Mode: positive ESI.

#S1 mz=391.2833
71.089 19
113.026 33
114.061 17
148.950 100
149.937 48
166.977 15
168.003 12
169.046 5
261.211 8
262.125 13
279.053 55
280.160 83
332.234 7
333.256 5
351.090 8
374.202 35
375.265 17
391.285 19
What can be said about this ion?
Best ion formula, uncertain: C24H39O4+. A better scan would help confirm this. Much of the strong signal is not assigned to this ion. It comes off at 33.2 min.

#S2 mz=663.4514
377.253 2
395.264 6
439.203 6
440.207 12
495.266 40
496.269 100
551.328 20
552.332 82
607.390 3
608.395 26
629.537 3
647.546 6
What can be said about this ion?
Ion formula C42H64O4P+; adduct and structure open. It comes off at 33.2 min.

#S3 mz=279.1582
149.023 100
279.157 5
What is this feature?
Ion C16H23O4+, likely [M+H]+ of C16H22O4; structure open. Class: Benzene and substituted derivatives. (p = 0.78). It comes off at 33.2 min.
Peak formulas, by exact mass: 149.023: C8H5O3+; 279.157: C16H23O4+ (precursor)
Possible structures for C16H22O4 [M+H]+ (probability): 0.27 Dibutyl phthalate, CCCCOC(=O)c1ccccc1C(=O)OCCCC; 0.08 Octyl hydrogen phthalate, CCCCCCCCOC(=O)c1ccccc1C(=O)O; 0.07 Diisobutyl phthalate, CC(C)COC(=O)c1ccccc1C(=O)OCC(C)C; 0.58 other

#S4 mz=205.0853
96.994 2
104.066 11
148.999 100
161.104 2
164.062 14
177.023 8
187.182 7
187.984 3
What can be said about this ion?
Best ion formula, uncertain: C12H13O3+. A better scan would help confirm this. Much of the strong signal is not assigned to this ion. It comes off at 33.2 min.

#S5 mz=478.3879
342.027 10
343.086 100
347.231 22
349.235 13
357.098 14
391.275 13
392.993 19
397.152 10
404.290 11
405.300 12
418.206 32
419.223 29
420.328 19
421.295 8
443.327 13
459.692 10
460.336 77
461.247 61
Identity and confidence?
Best ion formula, uncertain: C29H52NO4+. Much of the strong signal is not assigned to this ion. It comes off at 33.3 min.

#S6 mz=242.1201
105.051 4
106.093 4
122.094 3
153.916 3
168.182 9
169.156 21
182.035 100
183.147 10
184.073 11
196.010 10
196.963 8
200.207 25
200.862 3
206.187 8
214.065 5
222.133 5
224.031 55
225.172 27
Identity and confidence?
Best ion formula, uncertain: C12H20NO2S+. A better scan would help confirm this. Much of the strong signal is not assigned to this ion. It comes off at 33.3 min.

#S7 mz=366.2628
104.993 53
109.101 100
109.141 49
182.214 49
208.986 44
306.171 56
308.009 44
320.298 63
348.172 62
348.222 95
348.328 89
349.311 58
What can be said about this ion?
Best ion formula, uncertain: C21H36NO4+. It comes off at 33.4 min.

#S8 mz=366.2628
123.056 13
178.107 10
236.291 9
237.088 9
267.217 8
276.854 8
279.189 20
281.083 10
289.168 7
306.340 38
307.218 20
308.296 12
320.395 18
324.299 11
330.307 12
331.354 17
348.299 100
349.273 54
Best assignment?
Best ion formula, uncertain: C21H36NO4+. Much of the strong signal is not assigned to this ion. It comes off at 33.4 min.

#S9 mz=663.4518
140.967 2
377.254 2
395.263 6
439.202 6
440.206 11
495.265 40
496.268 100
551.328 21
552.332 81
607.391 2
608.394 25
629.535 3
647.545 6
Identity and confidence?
Ion formula C42H64O4P+; adduct and structure open. It comes off at 33.4 min.

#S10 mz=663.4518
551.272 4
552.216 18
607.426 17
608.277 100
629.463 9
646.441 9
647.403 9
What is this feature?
Ion formula C42H64O4P+; adduct and structure open. A better scan would help confirm this. Much of the strong signal is not assigned to this ion. It comes off at 33.4 min.

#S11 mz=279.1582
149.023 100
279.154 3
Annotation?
Ion C16H23O4+, likely [M+H]+ of C16H22O4; structure open. Class: Benzene and substituted derivatives. A better scan would help confirm this. (p = 0.78). It comes off at 33.4 min.
Peak formulas, by exact mass: 149.023: C8H5O3+
Possible structures for C16H22O4 [M+H]+ (probability): 0.31 Dibutyl phthalate, CCCCOC(=O)c1ccccc1C(=O)OCCCC; 0.05 Diisobutyl phthalate, CC(C)COC(=O)c1ccccc1C(=O)OCC(C)C; 0.04 Octyl hydrogen phthalate, CCCCCCCCOC(=O)c1ccccc1C(=O)O; 0.60 other

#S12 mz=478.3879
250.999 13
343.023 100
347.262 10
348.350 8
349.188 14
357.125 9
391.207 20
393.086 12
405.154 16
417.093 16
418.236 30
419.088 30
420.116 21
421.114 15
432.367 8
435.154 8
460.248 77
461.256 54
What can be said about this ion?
Best ion formula, uncertain: C29H52NO4+. A better scan would help confirm this. Much of the strong signal is not assigned to this ion. It comes off at 33.5 min.

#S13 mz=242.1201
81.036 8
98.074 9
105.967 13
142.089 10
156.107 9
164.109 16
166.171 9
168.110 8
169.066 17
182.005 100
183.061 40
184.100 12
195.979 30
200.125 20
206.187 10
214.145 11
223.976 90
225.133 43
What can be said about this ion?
Best ion formula, uncertain: C12H20NO2S+. A better scan would help confirm this. Much of the strong signal is not assigned to this ion. It comes off at 33.5 min.

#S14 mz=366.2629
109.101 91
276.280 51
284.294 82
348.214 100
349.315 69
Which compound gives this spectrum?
Best ion formula, uncertain: C21H36NO4+. It comes off at 33.6 min.

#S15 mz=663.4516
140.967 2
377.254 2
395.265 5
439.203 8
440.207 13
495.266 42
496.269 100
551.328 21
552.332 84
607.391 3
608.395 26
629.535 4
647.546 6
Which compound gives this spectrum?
Ion formula C42H64O4P+; adduct and structure open. It comes off at 33.6 min.

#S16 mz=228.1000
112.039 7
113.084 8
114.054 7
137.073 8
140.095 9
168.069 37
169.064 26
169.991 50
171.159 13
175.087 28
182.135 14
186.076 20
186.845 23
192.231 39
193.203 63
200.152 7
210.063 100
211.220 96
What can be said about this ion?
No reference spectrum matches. No confident formula. By mass alone: 114.054 C5H8NO2+, 112.039 C5H6NO2+. It comes off at 33.6 min.

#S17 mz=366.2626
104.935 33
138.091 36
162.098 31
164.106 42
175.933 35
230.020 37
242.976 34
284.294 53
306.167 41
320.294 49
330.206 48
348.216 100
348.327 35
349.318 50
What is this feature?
Best ion formula, uncertain: C21H36NO4+. A better scan would help confirm this. It comes off at 33.8 min.

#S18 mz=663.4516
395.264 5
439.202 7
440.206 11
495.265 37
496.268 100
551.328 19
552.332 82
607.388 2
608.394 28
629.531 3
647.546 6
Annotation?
Ion formula C42H64O4P+; adduct and structure open. It comes off at 33.8 min.

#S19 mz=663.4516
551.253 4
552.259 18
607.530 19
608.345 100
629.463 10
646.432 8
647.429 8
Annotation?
Ion formula C42H64O4P+; adduct and structure open. A better scan would help confirm this. Much of the strong signal is not assigned to this ion. It comes off at 33.8 min.

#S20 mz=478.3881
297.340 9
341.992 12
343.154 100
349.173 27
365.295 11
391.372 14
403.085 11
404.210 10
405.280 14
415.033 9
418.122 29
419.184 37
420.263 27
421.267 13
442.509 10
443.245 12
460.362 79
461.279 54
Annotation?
Best ion formula, uncertain: C29H52NO4+. A better scan would help confirm this. Much of the strong signal is not assigned to this ion. It comes off at 33.9 min.

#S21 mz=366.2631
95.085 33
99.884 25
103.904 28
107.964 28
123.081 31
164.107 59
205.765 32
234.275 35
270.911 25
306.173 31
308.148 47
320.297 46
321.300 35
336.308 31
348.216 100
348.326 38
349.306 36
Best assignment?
Best ion formula, uncertain: C21H36NO4+. It comes off at 34.0 min.

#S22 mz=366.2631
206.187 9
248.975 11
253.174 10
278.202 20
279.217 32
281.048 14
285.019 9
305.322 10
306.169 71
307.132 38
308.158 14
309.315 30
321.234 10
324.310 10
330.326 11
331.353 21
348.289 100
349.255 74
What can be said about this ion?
Best ion formula, uncertain: C21H36NO4+. Much of the strong signal is not assigned to this ion. It comes off at 34.0 min.

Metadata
Acquired on: LTQ Velos ETD
This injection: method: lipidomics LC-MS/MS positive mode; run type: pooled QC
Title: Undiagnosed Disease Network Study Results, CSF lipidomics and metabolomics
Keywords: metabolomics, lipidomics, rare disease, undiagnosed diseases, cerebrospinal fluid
